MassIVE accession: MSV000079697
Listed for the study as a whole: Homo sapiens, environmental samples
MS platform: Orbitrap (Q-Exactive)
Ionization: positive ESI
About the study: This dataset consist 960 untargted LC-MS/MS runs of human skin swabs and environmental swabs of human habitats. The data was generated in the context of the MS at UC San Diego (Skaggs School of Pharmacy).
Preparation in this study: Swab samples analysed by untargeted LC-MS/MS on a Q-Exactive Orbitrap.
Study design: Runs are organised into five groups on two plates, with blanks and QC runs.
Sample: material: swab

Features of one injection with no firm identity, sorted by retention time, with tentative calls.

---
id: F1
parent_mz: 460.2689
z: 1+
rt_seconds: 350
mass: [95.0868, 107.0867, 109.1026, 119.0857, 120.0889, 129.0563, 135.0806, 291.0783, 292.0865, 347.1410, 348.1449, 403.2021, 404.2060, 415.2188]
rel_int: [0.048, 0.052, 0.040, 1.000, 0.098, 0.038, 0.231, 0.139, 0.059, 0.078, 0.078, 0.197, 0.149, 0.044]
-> Best ion formula, uncertain: C26H38NO6+. Confidence 0.87.
Peaks:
  95.0868: C7H11+
  107.0867: C8H11+
  119.0857: C9H11+
  135.0806: C9H11O+
  348.1449: C18H22NO6+

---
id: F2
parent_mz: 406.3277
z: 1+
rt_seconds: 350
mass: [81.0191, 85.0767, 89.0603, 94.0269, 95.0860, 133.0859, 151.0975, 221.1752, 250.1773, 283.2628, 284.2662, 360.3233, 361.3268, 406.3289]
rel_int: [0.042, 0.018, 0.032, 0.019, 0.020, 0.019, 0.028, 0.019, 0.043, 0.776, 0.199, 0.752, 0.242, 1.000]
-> Best ion formula, uncertain: C23H45NNaO3+. Another ion of the same compound would help confirm this.

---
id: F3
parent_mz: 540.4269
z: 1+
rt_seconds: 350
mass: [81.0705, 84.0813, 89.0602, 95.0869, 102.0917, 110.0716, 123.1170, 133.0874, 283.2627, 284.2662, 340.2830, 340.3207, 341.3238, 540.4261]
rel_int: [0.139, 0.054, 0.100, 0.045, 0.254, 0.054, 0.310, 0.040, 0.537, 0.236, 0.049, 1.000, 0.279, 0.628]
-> Ion C31H58NO6+, likely [M+H]+ of C31H57NO6; structure open. Confidence 0.79.
Peaks:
  81.0705: C6H9+
  84.0813: C5H10N+
  102.0917: C5H12NO+
  123.1170: C9H15+
  340.3207: C21H42NO2+
  540.4261: precursor
Structure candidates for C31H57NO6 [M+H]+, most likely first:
  CCCCCCCCCCCCCCCC(=O)OCCN1C(C)(C)CC(OC(=O)CCC(=O)O)CC1(C)C (in silico): 0.23
  other: 0.77

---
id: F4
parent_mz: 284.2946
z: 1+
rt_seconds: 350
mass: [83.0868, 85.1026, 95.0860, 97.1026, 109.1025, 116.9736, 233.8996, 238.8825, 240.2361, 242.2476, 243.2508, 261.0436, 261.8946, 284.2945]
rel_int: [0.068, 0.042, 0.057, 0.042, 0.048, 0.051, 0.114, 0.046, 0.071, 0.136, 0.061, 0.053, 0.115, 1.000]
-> Ion C18H38NO+, likely [M+H]+ of C18H37NO; structure open.

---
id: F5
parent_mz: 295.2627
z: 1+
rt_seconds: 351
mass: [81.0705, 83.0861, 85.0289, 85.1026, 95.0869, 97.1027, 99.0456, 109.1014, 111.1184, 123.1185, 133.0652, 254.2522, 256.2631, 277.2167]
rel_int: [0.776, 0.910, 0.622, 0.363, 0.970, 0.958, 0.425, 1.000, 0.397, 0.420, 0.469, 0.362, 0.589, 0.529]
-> By mass alone: 109.1014 C8H13+, 85.0289 C4H5O2+, 83.0861 C6H11+, 81.0705 C6H9+. No formula scored well. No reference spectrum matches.

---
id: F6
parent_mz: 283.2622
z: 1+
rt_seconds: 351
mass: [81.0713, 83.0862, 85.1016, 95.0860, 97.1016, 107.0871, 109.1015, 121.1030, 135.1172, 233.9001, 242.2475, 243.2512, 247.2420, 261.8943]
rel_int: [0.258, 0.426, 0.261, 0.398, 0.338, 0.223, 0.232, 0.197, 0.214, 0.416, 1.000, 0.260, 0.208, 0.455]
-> Mass differences fit 2 H2O to 247.2420. By mass alone: 109.1015 C8H13+, 97.1016 C7H13+, 95.0860 C7H11+, 85.1016 C6H13+, 83.0862 C6H11+. No formula scored well. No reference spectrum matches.

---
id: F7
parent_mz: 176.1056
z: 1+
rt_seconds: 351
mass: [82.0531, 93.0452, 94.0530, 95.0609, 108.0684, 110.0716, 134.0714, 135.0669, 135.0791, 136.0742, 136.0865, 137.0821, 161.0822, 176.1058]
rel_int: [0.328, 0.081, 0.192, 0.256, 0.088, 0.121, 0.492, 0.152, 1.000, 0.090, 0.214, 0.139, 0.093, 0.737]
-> By mass alone: 135.0669 C6H7N4+, 134.0714 C7H8N3+, 110.0716 C5H8N3+. No formula scored well. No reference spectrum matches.

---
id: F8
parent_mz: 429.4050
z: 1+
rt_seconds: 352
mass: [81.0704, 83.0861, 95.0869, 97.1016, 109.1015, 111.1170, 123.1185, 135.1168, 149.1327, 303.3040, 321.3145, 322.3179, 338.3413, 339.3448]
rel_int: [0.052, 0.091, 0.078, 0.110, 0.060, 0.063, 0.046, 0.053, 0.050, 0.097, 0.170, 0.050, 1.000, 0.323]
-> By mass alone: 149.1327 C11H17+, 135.1168 C10H15+, 111.1170 C8H15+, 109.1015 C8H13+, 97.1016 C7H13+, 83.0861 C6H11+, 81.0704 C6H9+. No formula scored well. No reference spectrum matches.

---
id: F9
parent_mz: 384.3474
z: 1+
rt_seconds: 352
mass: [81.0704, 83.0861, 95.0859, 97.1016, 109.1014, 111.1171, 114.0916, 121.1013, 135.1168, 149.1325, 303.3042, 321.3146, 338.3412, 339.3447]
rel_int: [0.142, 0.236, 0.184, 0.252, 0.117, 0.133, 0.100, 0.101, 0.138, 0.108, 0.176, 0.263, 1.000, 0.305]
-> Ion formula C23H46NO3+; adduct and structure open.

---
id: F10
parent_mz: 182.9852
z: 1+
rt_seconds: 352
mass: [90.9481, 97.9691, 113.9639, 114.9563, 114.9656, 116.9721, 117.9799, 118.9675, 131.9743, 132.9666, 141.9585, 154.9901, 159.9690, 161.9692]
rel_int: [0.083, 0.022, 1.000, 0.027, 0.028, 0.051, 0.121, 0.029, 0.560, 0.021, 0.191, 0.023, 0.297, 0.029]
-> Reads as inorganic or metal-containing ion. Confidence 0.80.

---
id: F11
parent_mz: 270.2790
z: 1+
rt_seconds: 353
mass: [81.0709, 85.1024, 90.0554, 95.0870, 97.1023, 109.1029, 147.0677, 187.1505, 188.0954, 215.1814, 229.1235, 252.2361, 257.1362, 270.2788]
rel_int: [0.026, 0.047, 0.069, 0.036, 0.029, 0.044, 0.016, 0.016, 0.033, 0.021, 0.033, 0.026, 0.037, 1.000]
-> Ion formula C17H36NO+; adduct and structure open. This scan alone may not settle the call.

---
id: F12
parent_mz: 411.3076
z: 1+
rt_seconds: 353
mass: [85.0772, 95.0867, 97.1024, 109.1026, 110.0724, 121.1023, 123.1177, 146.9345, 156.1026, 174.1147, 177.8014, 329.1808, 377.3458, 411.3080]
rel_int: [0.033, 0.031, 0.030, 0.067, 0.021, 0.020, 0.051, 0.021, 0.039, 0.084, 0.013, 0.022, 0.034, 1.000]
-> By mass alone: 156.1026 C8H14NO2+, 123.1177 C9H15+. No formula scored well. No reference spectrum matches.

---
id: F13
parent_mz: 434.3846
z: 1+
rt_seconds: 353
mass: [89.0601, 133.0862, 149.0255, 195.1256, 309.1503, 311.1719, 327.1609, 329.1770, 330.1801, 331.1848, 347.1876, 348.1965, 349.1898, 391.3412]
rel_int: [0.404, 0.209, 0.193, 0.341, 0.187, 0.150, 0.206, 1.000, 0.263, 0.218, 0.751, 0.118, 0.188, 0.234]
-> Best ion formula, uncertain: C24H52NO5+. This scan alone may not settle the call. Much of the strong signal is not assigned to this ion.

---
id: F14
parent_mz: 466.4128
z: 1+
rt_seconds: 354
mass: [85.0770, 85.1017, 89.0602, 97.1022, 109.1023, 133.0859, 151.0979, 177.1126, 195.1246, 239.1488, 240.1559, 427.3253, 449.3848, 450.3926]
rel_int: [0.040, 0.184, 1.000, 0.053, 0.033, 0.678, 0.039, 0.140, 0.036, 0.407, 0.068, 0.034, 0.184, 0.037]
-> Tentatively CCCCCCCCCCCCCCCOCCOCCOCCOCCOCCO or a related isomer (C25H52O6, [M+NH4]+). Likely class: Organooxygen compounds. Confidence 0.53.
Peaks:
  85.1017: C6H13+
  97.1022: C7H13+
  239.1488: C10H23O6+
  449.3848: C25H53O6+ loss of NH3
Structure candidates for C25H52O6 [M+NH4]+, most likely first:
  CCCCCCCCCCCCCCCOCCOCCOCCOCCOCCO: 0.53
  other: 0.47

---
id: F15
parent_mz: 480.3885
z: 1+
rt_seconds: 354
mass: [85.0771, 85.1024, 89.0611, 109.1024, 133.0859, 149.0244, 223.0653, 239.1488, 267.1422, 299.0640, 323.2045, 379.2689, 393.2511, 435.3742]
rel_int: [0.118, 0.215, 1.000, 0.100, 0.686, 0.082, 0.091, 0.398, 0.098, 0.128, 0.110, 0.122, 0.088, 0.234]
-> No formula scored well. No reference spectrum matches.

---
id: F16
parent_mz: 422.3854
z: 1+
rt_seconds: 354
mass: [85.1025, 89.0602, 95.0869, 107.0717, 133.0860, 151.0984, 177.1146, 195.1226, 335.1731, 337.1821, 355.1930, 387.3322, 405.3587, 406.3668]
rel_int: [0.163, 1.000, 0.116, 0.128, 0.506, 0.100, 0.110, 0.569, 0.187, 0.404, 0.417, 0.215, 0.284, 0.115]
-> Tentatively 2-[2-[2-(2-pentadecoxyethoxy)ethoxy]ethoxy]ethanol, CCCCCCCCCCCCCCCOCCOCCOCCOCCO or a related isomer (C23H48O5, [M+NH4]+). This scan alone may not settle the call. Confidence 0.50.
Peaks:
  195.1226: C8H19O5+
  405.3587: C23H49O5+ loss of NH3
Structure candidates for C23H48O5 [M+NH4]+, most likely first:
  2-[2-[2-(2-pentadecoxyethoxy)ethoxy]ethoxy]ethanol, CCCCCCCCCCCCCCCOCCOCCOCCOCCO: 0.31
  1-[2-[2-[2-(2-ethoxyethoxy)ethoxy]ethoxy]ethoxy]tridecane, CCCCCCCCCCCCCOCCOCCOCCOCCOCC: 0.03
  CC(C)CCCC(C)CCCC(C)CCOCCOCCOCCOCCO: 0.03
  other: 0.63

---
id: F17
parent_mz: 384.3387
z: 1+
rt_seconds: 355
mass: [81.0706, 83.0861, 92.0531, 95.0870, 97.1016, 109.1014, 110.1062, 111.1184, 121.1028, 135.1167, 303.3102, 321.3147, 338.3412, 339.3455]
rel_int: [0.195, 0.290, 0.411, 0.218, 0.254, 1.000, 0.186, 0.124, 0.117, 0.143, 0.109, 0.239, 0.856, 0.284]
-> By mass alone: 135.1167 C10H15+, 109.1014 C8H13+, 97.1016 C7H13+, 83.0861 C6H11+, 81.0706 C6H9+. No formula scored well. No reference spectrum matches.

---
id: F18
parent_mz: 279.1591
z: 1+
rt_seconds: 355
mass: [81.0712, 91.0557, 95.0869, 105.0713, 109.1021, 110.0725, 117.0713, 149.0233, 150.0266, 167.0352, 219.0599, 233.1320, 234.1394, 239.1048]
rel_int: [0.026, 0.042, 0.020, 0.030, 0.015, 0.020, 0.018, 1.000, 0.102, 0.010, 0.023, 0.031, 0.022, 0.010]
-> Tentatively Dibutyl phthalate, CCCCOC(=O)c1ccccc1C(=O)OCCCC or a related isomer (C16H22O4, [M+H]+). Likely class: Benzene and substituted derivatives. Confidence 0.62.
Peaks:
  149.0233: C8H5O3+
Structure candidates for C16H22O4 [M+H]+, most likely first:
  Dibutyl phthalate, CCCCOC(=O)c1ccccc1C(=O)OCCCC: 0.62
  Diisobutyl phthalate, CC(C)COC(=O)c1ccccc1C(=O)OCC(C)C: 0.11
  other: 0.27

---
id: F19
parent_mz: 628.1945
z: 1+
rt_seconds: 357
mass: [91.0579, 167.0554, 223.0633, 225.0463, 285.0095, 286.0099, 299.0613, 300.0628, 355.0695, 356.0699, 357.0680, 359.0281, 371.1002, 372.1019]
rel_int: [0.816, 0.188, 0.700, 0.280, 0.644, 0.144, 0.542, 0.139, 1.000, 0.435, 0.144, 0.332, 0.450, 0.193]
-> Reads as siloxane background ion. Confidence 0.95.

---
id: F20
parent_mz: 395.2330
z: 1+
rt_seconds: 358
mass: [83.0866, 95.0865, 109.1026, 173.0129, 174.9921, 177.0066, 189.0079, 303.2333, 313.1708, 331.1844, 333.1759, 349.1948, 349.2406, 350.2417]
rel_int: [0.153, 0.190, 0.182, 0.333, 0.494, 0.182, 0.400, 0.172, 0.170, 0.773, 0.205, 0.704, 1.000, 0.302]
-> By mass alone: 95.0865 C7H11+. No formula scored well. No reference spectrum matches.

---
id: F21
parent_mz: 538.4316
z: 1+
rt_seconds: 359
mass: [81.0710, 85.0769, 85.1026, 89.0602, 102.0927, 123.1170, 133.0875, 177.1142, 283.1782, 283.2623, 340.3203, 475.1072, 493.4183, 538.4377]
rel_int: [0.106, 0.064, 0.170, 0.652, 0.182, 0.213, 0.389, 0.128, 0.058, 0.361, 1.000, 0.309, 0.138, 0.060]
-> Best ion formula, uncertain: C28H60NO8+. This scan alone may not settle the call.

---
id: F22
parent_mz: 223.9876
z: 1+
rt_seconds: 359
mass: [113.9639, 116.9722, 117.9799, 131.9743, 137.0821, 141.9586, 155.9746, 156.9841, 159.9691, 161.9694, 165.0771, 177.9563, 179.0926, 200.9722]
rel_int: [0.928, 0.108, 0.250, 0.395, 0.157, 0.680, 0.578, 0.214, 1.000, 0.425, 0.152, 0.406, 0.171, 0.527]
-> Reads as inorganic or metal-containing ion. Confidence 0.80.

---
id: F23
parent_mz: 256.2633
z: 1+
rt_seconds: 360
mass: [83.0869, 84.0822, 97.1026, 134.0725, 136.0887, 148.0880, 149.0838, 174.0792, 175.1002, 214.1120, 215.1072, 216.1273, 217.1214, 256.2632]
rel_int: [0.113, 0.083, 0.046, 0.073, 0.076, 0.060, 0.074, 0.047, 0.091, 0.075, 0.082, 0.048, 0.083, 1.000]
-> Ion formula C16H34NO+; adduct and structure open. This scan alone may not settle the call.

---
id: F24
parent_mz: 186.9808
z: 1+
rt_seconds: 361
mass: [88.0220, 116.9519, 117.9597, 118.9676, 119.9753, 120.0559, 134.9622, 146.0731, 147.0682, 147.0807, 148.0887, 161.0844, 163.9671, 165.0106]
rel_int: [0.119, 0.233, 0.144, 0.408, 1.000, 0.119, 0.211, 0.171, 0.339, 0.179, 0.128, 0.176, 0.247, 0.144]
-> Reads as inorganic or metal-containing ion. This scan alone may not settle the call. Confidence 0.78.

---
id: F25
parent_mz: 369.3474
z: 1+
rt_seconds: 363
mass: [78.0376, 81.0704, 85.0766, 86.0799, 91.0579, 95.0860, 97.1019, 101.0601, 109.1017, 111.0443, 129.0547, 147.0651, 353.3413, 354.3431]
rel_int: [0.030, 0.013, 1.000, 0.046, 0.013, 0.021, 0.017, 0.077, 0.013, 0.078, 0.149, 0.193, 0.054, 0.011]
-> Best ion formula, uncertain: C22H45N2O2+. Confidence 0.62.
Peaks:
  85.0766: C4H9N2+
  101.0601: C5H9O2+
  111.0443: C6H7O2+
Structure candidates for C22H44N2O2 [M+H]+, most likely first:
  CCCCCCCCCCCCCCCCCC(=O)NCCCC(N)=O (in silico): 0.17
  other: 0.83

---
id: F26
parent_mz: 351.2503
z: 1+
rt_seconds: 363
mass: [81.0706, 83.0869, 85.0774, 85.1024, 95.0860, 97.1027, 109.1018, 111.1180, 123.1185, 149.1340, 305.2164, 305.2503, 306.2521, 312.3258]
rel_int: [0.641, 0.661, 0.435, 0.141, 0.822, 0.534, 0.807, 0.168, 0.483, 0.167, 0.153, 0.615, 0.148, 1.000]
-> By mass alone: 109.1018 C8H13+, 95.0860 C7H11+, 81.0706 C6H9+. No formula scored well. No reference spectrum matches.

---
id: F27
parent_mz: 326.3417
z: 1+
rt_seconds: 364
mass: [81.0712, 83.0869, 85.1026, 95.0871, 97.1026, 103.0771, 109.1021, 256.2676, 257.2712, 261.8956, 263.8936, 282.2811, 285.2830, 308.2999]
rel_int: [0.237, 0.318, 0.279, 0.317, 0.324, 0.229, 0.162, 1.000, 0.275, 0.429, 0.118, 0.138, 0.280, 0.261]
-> By mass alone: 109.1021 C8H13+. No formula scored well. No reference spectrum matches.

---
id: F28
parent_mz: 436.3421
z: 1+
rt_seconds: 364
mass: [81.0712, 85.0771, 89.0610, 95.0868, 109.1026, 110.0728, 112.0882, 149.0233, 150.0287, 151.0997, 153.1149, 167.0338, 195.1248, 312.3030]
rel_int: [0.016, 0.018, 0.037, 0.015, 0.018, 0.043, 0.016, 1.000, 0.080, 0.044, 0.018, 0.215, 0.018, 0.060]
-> Ion C26H46NO4+, likely [M+NH4]+ of C26H42O4; structure open. Likely class: Benzene and substituted derivatives. Confidence 0.82.
Peaks:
  149.0233: C8H5O3+
  167.0338: C8H7O4+
Structure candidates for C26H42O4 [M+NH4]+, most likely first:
  Dinonyl phthalate, CCCCCCCCCOC(=O)c1ccccc1C(=O)OCCCCCCCCC: 0.10
  dinonan-2-yl benzene-1,3-dicarboxylate, CCCCCCCC(C)OC(=O)c1cccc(C(=O)OC(C)CCCCCCC)c1: 0.03
  Di(2,6-dimethyl-4-heptyl) phthalate, CC(C)CC(CC(C)C)OC(=O)c1ccccc1C(=O)OC(CC(C)C)CC(C)C: 0.03
  other: 0.84

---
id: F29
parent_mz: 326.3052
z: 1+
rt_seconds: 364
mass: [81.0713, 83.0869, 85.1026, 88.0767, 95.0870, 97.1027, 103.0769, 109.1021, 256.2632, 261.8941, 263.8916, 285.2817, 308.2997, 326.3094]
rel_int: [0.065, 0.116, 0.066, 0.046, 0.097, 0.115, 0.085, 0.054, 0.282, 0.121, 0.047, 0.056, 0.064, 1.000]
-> By mass alone: 109.1021 C8H13+, 88.0767 C4H10NO+. No formula scored well. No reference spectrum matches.
